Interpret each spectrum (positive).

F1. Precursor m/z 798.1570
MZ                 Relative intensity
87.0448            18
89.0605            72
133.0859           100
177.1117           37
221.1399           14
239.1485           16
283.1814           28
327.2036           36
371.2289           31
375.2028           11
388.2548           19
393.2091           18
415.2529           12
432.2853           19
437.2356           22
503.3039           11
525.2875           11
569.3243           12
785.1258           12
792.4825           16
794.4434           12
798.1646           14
Low-mass fragments fit 89.0605 C4H9O2+, 87.0448 C4H7O2+. Often a marker: 89.0605 (polyethylene glycol unit); isomers are possible. Eluted at 3.9 min.

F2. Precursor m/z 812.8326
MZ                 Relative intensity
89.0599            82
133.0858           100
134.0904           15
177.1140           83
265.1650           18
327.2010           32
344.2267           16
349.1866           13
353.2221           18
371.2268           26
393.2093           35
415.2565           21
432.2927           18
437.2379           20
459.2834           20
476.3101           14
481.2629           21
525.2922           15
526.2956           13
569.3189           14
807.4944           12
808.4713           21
Low-mass fragments fit 89.0599 C4H9O2+. Often a marker: 89.0599 (polyethylene glycol unit); isomers are possible. Eluted at 3.9 min.

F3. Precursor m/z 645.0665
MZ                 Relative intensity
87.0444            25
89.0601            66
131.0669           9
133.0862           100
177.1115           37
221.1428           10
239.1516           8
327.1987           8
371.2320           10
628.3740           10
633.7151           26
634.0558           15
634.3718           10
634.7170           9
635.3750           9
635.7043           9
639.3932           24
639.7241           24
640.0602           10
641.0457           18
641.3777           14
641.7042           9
Low-mass fragments fit 133.0862 C6H13O3+, 89.0601 C4H9O2+, 87.0444 C4H7O2+. Often a marker: 133.0862 (polyethylene glycol unit), 89.0601 (polyethylene glycol unit); isomers are possible. Eluted at 3.9 min.

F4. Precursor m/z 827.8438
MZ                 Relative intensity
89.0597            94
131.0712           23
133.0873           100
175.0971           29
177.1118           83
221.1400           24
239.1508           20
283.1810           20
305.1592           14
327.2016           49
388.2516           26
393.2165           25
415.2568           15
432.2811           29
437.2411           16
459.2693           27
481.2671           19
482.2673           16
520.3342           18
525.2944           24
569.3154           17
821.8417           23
Low-mass fragments fit 131.0712 C6H11O3+, 89.0597 C4H9O2+. Often a marker: 89.0597 (polyethylene glycol unit); isomers are possible. Eluted at 3.9 min.

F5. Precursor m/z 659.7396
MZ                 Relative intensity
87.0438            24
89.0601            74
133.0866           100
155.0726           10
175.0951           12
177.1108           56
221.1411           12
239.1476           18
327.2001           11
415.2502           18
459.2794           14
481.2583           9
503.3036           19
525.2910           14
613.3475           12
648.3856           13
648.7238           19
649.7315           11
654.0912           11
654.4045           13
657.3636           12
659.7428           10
Low-mass fragments fit 133.0866 C6H13O3+, 89.0601 C4H9O2+, 87.0438 C4H7O2+. Often a marker: 133.0866 (polyethylene glycol unit), 89.0601 (polyethylene glycol unit); isomers are possible. Eluted at 3.9 min.

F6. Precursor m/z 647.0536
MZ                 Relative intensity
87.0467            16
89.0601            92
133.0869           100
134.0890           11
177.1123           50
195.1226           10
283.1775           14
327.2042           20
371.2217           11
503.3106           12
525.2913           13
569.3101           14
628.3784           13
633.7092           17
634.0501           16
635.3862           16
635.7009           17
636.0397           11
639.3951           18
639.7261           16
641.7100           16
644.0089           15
Low-mass fragments fit 133.0869 C6H13O3+, 89.0601 C4H9O2+. Often a marker: 133.0869 (polyethylene glycol unit), 89.0601 (polyethylene glycol unit); isomers are possible. Eluted at 3.9 min.

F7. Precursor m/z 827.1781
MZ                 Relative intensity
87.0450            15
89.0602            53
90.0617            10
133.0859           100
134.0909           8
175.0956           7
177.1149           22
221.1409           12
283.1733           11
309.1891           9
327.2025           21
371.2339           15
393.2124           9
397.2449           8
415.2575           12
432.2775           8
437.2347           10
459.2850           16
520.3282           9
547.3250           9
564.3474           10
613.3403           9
Low-mass fragments fit 89.0602 C4H9O2+, 87.0450 C4H7O2+. Often a marker: 89.0602 (polyethylene glycol unit); isomers are possible. Eluted at 3.9 min.

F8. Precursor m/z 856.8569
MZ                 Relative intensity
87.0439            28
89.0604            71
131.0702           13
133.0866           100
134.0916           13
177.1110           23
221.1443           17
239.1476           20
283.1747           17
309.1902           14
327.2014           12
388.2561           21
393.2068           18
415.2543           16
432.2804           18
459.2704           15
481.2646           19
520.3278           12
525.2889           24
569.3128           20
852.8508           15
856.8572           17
Low-mass fragments fit 133.0866 C6H13O3+, 89.0604 C4H9O2+, 87.0439 C4H7O2+. Often a marker: 133.0866 (polyethylene glycol unit), 89.0604 (polyethylene glycol unit); isomers are possible. Eluted at 3.9 min.

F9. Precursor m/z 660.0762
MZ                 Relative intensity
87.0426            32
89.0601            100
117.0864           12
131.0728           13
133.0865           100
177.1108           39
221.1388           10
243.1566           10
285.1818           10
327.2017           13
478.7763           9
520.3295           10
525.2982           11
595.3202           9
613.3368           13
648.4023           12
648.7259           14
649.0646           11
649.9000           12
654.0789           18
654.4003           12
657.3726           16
Low-mass fragments fit 133.0865 C6H13O3+, 89.0601 C4H9O2+. Often a marker: 133.0865 (polyethylene glycol unit), 89.0601 (polyethylene glycol unit); isomers are possible. Eluted at 3.9 min.

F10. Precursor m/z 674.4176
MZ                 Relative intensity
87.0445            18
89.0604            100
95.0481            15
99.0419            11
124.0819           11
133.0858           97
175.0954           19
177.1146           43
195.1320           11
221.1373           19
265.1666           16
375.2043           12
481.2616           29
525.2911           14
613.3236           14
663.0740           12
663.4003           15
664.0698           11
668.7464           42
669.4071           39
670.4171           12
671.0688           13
Low-mass fragments fit 89.0604 C4H9O2+, 87.0445 C4H7O2+. Often a marker: 89.0604 (polyethylene glycol unit); isomers are possible. Eluted at 3.9 min.

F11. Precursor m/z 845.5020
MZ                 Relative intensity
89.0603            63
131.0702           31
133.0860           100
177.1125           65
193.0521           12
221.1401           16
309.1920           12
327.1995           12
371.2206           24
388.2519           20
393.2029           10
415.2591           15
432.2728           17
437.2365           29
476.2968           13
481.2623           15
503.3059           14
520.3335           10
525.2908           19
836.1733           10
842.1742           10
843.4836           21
Low-mass fragments fit 89.0603 C4H9O2+. Often a marker: 89.0603 (polyethylene glycol unit); isomers are possible. Eluted at 3.9 min.

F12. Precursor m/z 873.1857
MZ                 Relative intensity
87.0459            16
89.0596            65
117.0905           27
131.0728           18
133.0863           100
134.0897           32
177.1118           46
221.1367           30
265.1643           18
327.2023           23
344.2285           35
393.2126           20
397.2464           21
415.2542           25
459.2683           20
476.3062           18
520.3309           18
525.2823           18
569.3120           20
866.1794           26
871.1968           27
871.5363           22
Low-mass fragments fit 133.0863 C6H13O3+, 89.0596 C4H9O2+. Often a marker: 133.0863 (polyethylene glycol unit), 89.0596 (polyethylene glycol unit); isomers are possible. Eluted at 4.0 min.

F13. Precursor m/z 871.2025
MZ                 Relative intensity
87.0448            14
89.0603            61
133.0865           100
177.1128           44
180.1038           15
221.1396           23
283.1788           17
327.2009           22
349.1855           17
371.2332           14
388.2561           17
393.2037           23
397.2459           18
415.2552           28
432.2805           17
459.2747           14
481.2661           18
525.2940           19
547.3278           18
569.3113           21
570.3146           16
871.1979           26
Low-mass fragments fit 133.0865 C6H13O3+, 89.0603 C4H9O2+, 87.0448 C4H7O2+. Often a marker: 133.0865 (polyethylene glycol unit), 89.0603 (polyethylene glycol unit); isomers are possible. Eluted at 4.0 min.

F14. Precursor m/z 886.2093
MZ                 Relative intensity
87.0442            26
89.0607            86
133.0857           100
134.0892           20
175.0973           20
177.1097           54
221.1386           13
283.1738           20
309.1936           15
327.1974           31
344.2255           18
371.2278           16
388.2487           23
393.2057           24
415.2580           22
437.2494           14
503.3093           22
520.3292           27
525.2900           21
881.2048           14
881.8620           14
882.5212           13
Low-mass fragments fit 89.0607 C4H9O2+, 87.0442 C4H7O2+. Often a marker: 89.0607 (polyethylene glycol unit); isomers are possible. Eluted at 4.0 min.

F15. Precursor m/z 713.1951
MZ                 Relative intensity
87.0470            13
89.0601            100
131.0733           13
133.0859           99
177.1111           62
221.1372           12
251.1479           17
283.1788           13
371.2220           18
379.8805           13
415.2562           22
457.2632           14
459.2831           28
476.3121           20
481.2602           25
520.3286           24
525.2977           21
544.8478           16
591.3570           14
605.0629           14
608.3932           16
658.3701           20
Low-mass fragments fit 89.0601 C4H9O2+. Often a marker: 89.0601 (polyethylene glycol unit); isomers are possible. Eluted at 4.0 min.

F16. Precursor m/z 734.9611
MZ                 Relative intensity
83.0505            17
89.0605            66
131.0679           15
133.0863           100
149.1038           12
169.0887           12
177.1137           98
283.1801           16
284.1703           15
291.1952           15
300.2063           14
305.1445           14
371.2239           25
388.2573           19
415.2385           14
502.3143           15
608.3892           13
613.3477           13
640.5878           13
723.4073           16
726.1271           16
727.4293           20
Low-mass fragments fit 133.0863 C6H13O3+, 89.0605 C4H9O2+. Often a marker: 133.0863 (polyethylene glycol unit), 89.0605 (polyethylene glycol unit); isomers are possible. Eluted at 4.1 min.

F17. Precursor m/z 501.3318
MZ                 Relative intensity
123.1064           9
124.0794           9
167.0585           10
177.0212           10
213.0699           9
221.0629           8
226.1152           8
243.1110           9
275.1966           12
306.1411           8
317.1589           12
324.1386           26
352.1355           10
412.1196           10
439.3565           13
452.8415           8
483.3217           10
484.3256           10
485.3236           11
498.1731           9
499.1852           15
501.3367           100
Precursor loses H2O to 483.3217. Eluted at 4.4 min.

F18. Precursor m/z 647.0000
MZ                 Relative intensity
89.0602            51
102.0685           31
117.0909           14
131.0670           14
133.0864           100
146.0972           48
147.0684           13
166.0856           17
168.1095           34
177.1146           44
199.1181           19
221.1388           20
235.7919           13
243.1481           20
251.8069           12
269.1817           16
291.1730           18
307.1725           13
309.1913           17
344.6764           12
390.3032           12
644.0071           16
Low-mass fragments fit 146.0972 C10H12N+, 133.0864 C6H13O3+, 89.0602 C4H9O2+. Often a marker: 133.0864 (polyethylene glycol unit), 89.0602 (polyethylene glycol unit); isomers are possible. Eluted at 4.5 min.

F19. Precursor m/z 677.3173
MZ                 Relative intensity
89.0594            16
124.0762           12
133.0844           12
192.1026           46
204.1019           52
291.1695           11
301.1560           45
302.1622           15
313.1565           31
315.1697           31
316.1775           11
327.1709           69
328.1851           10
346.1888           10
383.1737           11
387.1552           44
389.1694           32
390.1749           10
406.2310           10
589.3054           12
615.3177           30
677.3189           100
Low-mass fragments fit 124.0762 C7H10NO+, 89.0594 C4H9O2+. Often a marker: 89.0594 (polyethylene glycol unit); isomers are possible. Eluted at 4.5 min.

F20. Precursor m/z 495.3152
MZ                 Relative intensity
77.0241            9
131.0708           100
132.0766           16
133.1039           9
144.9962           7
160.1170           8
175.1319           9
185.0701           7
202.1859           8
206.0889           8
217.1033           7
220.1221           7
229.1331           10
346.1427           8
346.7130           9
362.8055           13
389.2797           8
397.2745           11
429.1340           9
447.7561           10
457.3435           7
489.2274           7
Low-mass fragments fit 131.0708 C6H11O3+, 77.0241 C2H5O3+. Eluted at 4.5 min.

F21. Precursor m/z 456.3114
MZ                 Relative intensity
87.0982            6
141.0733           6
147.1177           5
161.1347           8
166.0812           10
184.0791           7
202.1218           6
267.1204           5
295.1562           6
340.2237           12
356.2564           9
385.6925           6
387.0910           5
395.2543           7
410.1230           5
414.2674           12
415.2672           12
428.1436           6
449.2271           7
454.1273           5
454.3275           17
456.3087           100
Low-mass fragments fit 147.1177 C11H15+. Eluted at 4.5 min.

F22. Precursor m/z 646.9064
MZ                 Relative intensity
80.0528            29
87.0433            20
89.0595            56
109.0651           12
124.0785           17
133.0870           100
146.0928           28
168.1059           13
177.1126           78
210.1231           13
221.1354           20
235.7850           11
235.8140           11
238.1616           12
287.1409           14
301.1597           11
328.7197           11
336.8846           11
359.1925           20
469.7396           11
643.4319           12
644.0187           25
Low-mass fragments fit 133.0870 C6H13O3+, 89.0595 C4H9O2+, 87.0433 C4H7O2+. Often a marker: 133.0870 (polyethylene glycol unit), 89.0595 (polyethylene glycol unit); isomers are possible. Eluted at 4.6 min.

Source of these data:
Species: Homo sapiens
Acquired on: maXis impact HD
This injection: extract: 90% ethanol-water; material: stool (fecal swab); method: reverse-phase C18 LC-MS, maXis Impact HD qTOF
Project: American Gut Phase 1 - Metabolomics
